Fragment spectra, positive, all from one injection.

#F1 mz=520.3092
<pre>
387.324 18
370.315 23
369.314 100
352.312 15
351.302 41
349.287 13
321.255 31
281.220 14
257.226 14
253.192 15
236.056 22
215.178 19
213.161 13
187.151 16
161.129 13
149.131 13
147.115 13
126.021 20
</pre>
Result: Best ion formula, uncertain: C29H46NO5S+. A better scan would help confirm this. Confidence 0.70. Eluted at 5.1 min.
Ranked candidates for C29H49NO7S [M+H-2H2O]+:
- CC(C(=O)CCC(C)C1CCC2C3C(O)CC4CC(O)CCC4(C)C3CCC12C)C(=O)NCCS(=O)(=O)O (in silico) (11%)
- other (89%)
Annotated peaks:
- 387.324 = C26H43O2+
- 321.255 = C24H33+
- 253.192 = C19H25+
- 215.178 = C16H23+
- 213.161 = C16H21+
- 187.151 = C11H23S+
- 149.131 = C11H17+
- 147.115 = C11H15+
- 126.021 = C2H8NO3S+

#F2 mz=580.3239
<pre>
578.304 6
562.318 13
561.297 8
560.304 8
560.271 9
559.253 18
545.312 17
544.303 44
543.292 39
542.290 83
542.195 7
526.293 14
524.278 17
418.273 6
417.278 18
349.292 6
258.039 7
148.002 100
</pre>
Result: Tentatively CC(CCCC(C)C1CCC2C3C(O)CC4CC(O)CCC4(C)C3CC(O)C12C)C(=O)NCCS(=O)(=O)O or a related isomer (C29H51NO7S, [M+Na]+). Likely class: Steroids and steroid derivatives. Confidence 0.50. Eluted at 5.2 min.
Ranked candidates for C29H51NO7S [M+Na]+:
- CC(CCCC(C)C1CCC2C3C(O)CC4CC(O)CCC4(C)C3CC(O)C12C)C(=O)NCCS(=O)(=O)O (10%)
- CC(CCC(O)C(C)C(=O)NCCS(=O)(=O)O)C1CCC2C3C(O)CC4CC(O)CCC4(C)C3CCC12C (in silico) (5%)
- other (85%)
Annotated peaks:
- 562.318 = C29H49NNaO6S+ loss of H2O
- 418.273 = C23H41NNaO2S+

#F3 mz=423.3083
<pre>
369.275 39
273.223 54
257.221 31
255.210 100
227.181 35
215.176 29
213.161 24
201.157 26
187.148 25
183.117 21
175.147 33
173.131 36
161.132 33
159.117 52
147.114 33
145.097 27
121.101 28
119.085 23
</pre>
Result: Best ion formula, uncertain: C25H43O5+. Confidence 0.90. Eluted at 5.3 min.
Annotated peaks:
- 369.275 = C25H37O2+ loss of 3 H2O
- 215.176 = C16H23+
- 213.161 = C16H21+
- 187.148 = C14H19+
- 183.117 = C14H15+
- 175.147 = C13H19+
- 173.131 = C13H17+
- 161.132 = C12H17+
- 159.117 = C12H15+
- 147.114 = C11H15+
- 121.101 = C9H13+
- 119.085 = C9H11+

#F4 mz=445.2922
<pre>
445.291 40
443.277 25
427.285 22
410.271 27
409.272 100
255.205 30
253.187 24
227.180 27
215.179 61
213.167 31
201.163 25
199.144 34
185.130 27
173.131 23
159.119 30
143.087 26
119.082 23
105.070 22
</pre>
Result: Best ion formula, uncertain: C25H42NaO5+. Another ion of the same compound would help confirm this. Confidence 0.88. Eluted at 5.3 min.
Annotated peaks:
- 445.291 = precursor
- 227.180 = C17H23+
- 215.179 = C16H23+
- 201.163 = C15H21+
- 105.070 = C8H9+

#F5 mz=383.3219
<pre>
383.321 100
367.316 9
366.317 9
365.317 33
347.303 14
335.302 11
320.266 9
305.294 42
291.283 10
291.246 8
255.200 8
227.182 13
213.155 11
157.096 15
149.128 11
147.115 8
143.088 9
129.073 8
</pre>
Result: Best ion formula, uncertain: C22H43N2O3+. A better scan would help confirm this. Confidence 0.70. Eluted at 5.3 min.
Annotated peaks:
- 383.321 = precursor
- 365.317 = C22H41N2O2+ loss of H2O
- 347.303 = C22H39N2O+ loss of 2 H2O
- 335.302 = C21H39N2O+ loss of CH4O2
- 305.294 = C20H37N2+ loss of C2H6O3
- 157.096 = C7H13N2O2+
- 149.128 = C6H17N2O2+
- 147.115 = C11H15+

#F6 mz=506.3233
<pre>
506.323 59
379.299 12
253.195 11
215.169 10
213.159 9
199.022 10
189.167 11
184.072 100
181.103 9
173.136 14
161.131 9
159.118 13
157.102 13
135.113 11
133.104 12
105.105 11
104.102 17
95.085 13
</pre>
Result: Small ions: 95.085 C7H11+. Eluted at 5.3 min.

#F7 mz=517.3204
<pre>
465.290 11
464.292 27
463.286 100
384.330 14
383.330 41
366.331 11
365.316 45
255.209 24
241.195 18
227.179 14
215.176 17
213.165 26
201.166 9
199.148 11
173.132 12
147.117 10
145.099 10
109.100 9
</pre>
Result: C27H49O7S+; most likely C27H48O7S as [M+H]+. No structure assigned. Likely class: Steroids and steroid derivatives. Confidence 0.88. Eluted at 5.4 min.
Ranked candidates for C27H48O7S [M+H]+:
- CC(CCCC(C)C1CCC2C3C(O)CC4CC(O)CCC4(C)C3CC(O)C12C)COS(=O)(=O)O (in silico) (13%)
- other (87%)
Annotated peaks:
- 463.286 = C27H43O4S+ loss of 3 H2O
- 383.330 = C24H47OS+
- 255.209 = C19H27+
- 215.176 = C16H23+
- 213.165 = C13H25S+
- 201.166 = C12H25S+
- 199.148 = C15H19+
- 173.132 = C13H17+
- 147.117 = C11H15+
- 145.099 = C11H13+
- 109.100 = C8H13+

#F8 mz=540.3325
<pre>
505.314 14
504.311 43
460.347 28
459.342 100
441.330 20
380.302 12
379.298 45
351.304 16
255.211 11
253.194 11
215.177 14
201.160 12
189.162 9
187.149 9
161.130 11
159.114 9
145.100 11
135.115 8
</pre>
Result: Best ion formula, uncertain: C29H50NO6S+. Likely class: Steroids and steroid derivatives. A better scan would help confirm this. Confidence 0.79. Eluted at 5.4 min.
Ranked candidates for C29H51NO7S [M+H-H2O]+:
- CC(CCCC(C)C1CCC2C3C(O)CC4CC(O)CCC4(C)C3CC(O)C12C)C(=O)NCCS(=O)(=O)O (21%)
- other (79%)
Annotated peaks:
- 504.311 = C29H46NO4S+ loss of 2 H2O
- 459.342 = C29H47O4+ loss of H3NO2S
- 441.330 = C29H45O3+ loss of H5NO3S
- 215.177 = C16H23+
- 201.160 = C15H21+
- 189.162 = C14H21+
- 161.130 = C12H17+
- 159.114 = C12H15+
- 145.100 = C11H13+
- 135.115 = C10H15+

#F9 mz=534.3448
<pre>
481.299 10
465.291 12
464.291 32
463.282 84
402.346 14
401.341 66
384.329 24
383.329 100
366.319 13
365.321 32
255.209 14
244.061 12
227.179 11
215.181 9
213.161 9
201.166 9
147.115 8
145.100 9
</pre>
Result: Best ion formula, uncertain: C27H52NO7S+. Confidence 0.69. Eluted at 5.4 min.
Annotated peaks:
- 481.299 = C27H45O5S+ loss of 2 H2O + NH3
- 463.282 = C27H43O4S+ loss of H9NO3
- 401.341 = C24H49O2S+
- 384.329 = C23H46NOS+
- 383.329 = C24H47OS+
- 366.319 = C23H44NS+
- 365.321 = C24H45S+
- 255.209 = C19H27+
- 215.181 = C13H27S+
- 213.161 = C16H21+
- 201.166 = C12H25S+
- 147.115 = C11H15+
- 145.100 = C11H13+

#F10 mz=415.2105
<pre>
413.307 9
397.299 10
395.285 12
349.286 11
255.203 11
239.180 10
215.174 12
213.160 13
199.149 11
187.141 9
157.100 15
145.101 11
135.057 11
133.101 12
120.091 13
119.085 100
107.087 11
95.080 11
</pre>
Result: Best ion formula, uncertain: C24H31O6+. Confidence 0.83. Eluted at 5.4 min.
Annotated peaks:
- 239.180 = C18H23+
- 213.160 = C16H21+
- 199.149 = C15H19+
- 157.100 = C12H13+
- 145.101 = C11H13+
- 133.101 = C10H13+
- 119.085 = C9H11+

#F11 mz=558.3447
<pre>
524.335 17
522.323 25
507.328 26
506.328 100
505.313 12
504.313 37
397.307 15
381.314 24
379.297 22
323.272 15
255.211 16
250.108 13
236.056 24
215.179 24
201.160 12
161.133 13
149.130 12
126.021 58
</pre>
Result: C29H52NO7S+; most likely C29H51NO7S as [M+H]+. No structure assigned. Likely class: Steroids and steroid derivatives. Confidence 0.88. Eluted at 5.5 min.
Ranked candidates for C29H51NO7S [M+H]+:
- CC(CCC(O)C(C)C(=O)NCCS(=O)(=O)O)C1CCC2C3C(O)CC4CC(O)CCC4(C)C3CCC12C (in silico) (13%)
- other (87%)
Annotated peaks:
- 522.323 = C29H48NO5S+ loss of 2 H2O
- 504.313 = C29H46NO4S+ loss of 3 H2O
- 323.272 = C21H39S+
- 215.179 = C16H23+
- 201.160 = C15H21+
- 161.133 = C12H17+
- 149.130 = C11H17+
- 126.021 = C2H8NO3S+

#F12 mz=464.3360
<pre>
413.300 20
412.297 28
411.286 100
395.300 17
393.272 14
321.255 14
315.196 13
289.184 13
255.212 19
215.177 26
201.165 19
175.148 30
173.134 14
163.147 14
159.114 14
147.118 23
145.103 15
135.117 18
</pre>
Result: C27H46NO5+; most likely C27H45NO5 as [M+H]+. No structure assigned. Likely class: Steroids and steroid derivatives. A better scan would help confirm this. Confidence 0.80. Eluted at 5.5 min.
Annotated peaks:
- 411.286 = C27H39O3+ loss of 2 H2O + NH3
- 393.272 = C27H37O2+ loss of H9NO3
- 321.255 = C24H33+
- 255.212 = C19H27+
- 215.177 = C16H23+
- 201.165 = C15H21+
- 175.148 = C13H19+
- 163.147 = C12H19+
- 159.114 = C12H15+
- 147.118 = C11H15+
- 135.117 = C10H15+

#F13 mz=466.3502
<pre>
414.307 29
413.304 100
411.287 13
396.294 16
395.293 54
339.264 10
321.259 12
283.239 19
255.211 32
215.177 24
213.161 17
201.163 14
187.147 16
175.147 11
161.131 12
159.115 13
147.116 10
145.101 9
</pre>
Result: Best ion formula, uncertain: C27H48NO5+. Likely class: Steroids and steroid derivatives. Confidence 0.83. Eluted at 5.6 min.
Annotated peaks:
- 413.304 = C27H41O3+ loss of 2 H2O + NH3
- 395.293 = C27H39O2+ loss of H9NO3
- 339.264 = C24H35O+
- 255.211 = C19H27+
- 215.177 = C16H23+
- 213.161 = C16H21+
- 201.163 = C15H21+
- 187.147 = C14H19+
- 175.147 = C13H19+
- 161.131 = C12H17+
- 159.115 = C12H15+
- 147.116 = C11H15+
- 145.101 = C11H13+

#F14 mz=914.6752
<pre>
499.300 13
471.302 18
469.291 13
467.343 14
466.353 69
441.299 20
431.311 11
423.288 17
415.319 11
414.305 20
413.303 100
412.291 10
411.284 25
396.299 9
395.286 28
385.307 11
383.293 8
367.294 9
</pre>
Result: Best ion formula, uncertain: C54H92NO10+. Another ion of the same compound would help confirm this. Confidence 0.67. Eluted at 5.6 min.
Annotated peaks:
- 469.291 = C29H41O5+
- 466.353 = C27H48NO5+
- 431.311 = C27H43O4+
- 415.319 = C27H43O3+
- 413.303 = C27H41O3+
- 412.291 = C19H42NO8+
- 411.284 = C27H39O3+
- 385.307 = C26H41O2+
- 383.293 = C26H39O2+
- 367.294 = C26H39O+

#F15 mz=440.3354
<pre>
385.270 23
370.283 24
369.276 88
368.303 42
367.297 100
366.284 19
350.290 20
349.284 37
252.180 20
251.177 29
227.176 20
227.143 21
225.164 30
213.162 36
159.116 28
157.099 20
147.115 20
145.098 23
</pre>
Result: Best ion formula, uncertain: C25H46NO5+. Likely class: Steroids and steroid derivatives. Confidence 0.54. Eluted at 5.6 min.
Annotated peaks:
- 369.276 = C25H37O2+ loss of H9NO3
- 350.290 = C18H40NO5+ loss of C7H6
- 252.180 = C11H26NO5+
- 227.176 = C17H23+
- 227.143 = C16H19O+
- 225.164 = C17H21+
- 213.162 = C16H21+
- 159.116 = C12H15+
- 157.099 = C12H13+
- 147.115 = C11H15+

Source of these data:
Source given for the study: animalia
Acquired on: maXis
Preparation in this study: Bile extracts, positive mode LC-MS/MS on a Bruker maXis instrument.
Material: bile
Method: positive mode LC-MS/MS, maXis
Project: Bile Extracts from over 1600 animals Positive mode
Keywords: Bile Acids, Animals, Bile Salts
